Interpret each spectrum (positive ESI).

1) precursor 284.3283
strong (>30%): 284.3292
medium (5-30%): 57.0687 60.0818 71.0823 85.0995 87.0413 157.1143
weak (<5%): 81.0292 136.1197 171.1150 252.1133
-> Composition C19H42N+; not identified further. This scan alone may not settle the call. RT = 180 s

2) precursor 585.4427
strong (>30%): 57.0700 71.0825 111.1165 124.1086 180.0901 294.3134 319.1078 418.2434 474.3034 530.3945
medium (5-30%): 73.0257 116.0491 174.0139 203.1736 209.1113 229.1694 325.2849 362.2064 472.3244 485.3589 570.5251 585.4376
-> By mass alone: 111.1165 C8H15+, 57.0700 C4H9+. No formula scored well. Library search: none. RT = 213 s

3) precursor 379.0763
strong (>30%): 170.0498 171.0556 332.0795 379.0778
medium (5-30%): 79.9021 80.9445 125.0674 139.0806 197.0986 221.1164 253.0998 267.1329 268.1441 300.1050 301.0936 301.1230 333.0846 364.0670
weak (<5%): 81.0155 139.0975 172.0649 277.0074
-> Candidate ion formulas, none certain: C17H19N2O4S2+ 0.20. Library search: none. RT = 86 s

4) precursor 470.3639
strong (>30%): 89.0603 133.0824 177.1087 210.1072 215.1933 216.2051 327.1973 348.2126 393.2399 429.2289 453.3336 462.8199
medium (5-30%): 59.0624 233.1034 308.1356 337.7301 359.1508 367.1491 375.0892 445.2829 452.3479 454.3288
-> Ion formula probably C23H52NO8+. This scan alone may not settle the call. Some main peaks are unassigned, so the spectrum may be mixed. RT = 135 s

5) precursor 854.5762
strong (>30%): 854.5815 [precursor]
weak (<5%): 52.9254 71.0844 [C5H11+] 87.0490 89.0599 [C4H9O2+] 115.8934 133.0869 [C6H13O3+] 147.0861 175.0972 [C8H15O4+] 177.1095 211.1265 221.1362 [C10H21O5+] 223.1599 245.1381 [C12H21O5+] 292.2310 307.1704 [C21H23O2+] 309.1873 [C14H29O7+] 397.2457 467.3276 [C34H43O+] 815.2520 837.5508 [C43H81O15+ (loss of NH3)] 838.5665
-> Ion formula probably C43H84NO15+. This scan alone may not settle the call. RT = 148 s

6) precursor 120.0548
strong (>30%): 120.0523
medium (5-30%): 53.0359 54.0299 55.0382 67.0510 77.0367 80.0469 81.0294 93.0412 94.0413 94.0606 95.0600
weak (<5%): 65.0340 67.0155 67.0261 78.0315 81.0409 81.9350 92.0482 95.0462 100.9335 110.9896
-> No formula scored well. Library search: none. RT = 22 s

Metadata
Organism or sample type: Antarctic bacteria
Mass spectrometer: Agilent QTOF
Sample: treatment: sodium nitroprusside (SNP)
Dataset: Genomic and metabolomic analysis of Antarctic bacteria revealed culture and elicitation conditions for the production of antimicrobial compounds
Keywords: Metabolome, Antarctic, Bacteria
